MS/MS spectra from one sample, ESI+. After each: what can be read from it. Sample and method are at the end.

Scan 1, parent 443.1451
# >50%
282.0760 [C16H12NO4+]
# 10-50%
179.0339 [C9H7O4+], 221.0445 [C11H9O5+], 264.0653 [C16H10NO3+], 283.0795, 338.1024 [C19H16NO5+], 351.0976 [C19H15N2O5+ (loss of C3H8O3)], 369.1081 [C19H17N2O6+ (loss of C3H6O2)]
# <10%
106.0499 [C3H8NO3+], 201.1233, 243.1339, 283.1288, 284.0763 [C12H14NO7+], 370.1118
Result: Ion formula probably C22H23N2O8+. (p = 0.61). It comes off at 211 s.

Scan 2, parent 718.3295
# >50%
318.0971
# 10-50%
201.1234, 283.1288 [C13H19N2O5+], 401.2397
# <10%
137.0232, 138.0912, 154.0860, 165.1020 [C9H13N2O+], 183.1128, 219.0652 [C12H11O4+], 224.0554, 300.0866, 300.1339, 319.1007
Result: Ion formula probably C34H48N5O12+. (p = 0.60). It comes off at 212 s.

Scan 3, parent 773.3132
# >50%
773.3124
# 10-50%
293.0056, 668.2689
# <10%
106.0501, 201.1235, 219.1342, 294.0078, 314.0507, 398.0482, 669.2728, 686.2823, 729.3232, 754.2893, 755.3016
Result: Precursor loses H2O to 755.3016, CO2 to 729.3232. Low-mass fragments fit 106.0501 C3H8NO3+. It comes off at 210 s.

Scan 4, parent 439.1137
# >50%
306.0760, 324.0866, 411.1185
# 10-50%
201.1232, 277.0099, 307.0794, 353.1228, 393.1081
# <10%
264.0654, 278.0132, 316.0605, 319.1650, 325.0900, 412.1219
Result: Candidate ion formulas, none certain: C14H25N4O8P2+ (score 0.19, explains 93%). Precursor loses CO to 411.1185, CH2O2 to 393.1081. It comes off at 220 s.

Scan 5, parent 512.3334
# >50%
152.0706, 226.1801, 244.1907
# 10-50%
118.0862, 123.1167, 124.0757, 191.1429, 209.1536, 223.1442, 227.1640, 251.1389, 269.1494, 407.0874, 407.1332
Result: Candidate ion formulas, none certain: C26H46N3O7+ (score 0.17, explains 90%). Low-mass fragments fit 124.0757 C7H10NO+, 123.1167 C9H15+, 118.0862 C5H12NO2+. It comes off at 218 s.

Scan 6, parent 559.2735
# >50%
559.2737 [C26H40N4NaO8+ precursor]
# 10-50%
259.1416 [C13H20N2NaO2+], 359.1576, 459.2576 [C22H36N4NaO5+]
# <10%
106.0627 [C5H9NNa+], 195.0864 [C7H15O6+], 223.1052 [C9H16N2NaO3+], 252.1318 [C10H19N3NaO3+], 323.2052, 324.2126 [C13H30N3O6+], 360.1612, 423.2212 [C18H32N4NaO6+], 424.2286, 460.2607
Result: Likely O=C(O)CCC(=O)NCCCCCN(O)C(=O)CCC(=O)NCCCCCN(O)C(=O)Cc1ccccc1 or a close isomer (C26H40N4O8, [M+Na]+). This ion alone may not settle the call. (p = 0.73). It comes off at 223 s.

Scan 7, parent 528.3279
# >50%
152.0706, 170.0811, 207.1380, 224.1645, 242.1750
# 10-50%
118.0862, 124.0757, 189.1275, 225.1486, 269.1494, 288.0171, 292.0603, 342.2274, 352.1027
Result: Candidate ion formulas, none certain: C26H46N3O8+ (score 0.16, explains 89%). Low-mass fragments fit 118.0862 C5H12NO2+. It comes off at 220 s.

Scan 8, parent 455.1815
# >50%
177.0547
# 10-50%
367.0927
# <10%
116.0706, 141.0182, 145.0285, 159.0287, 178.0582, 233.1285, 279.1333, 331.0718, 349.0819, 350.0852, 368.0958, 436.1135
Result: Candidate ion formulas, none certain: C24H27N2O7+ (score 0.33, explains 73%). It comes off at 212 s.

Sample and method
Sample origin: Streptomyces sp.
Mass spectrometer: Q Exactive
Preparation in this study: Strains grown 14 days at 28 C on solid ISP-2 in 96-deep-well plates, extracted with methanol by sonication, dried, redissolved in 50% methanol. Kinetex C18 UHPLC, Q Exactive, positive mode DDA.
This injection: extract: methanol; material: culture extract; method: C18 reversed phase, positive mode DDA, Q Exactive; time: 14 days; medium: ISP-2 agar
Title: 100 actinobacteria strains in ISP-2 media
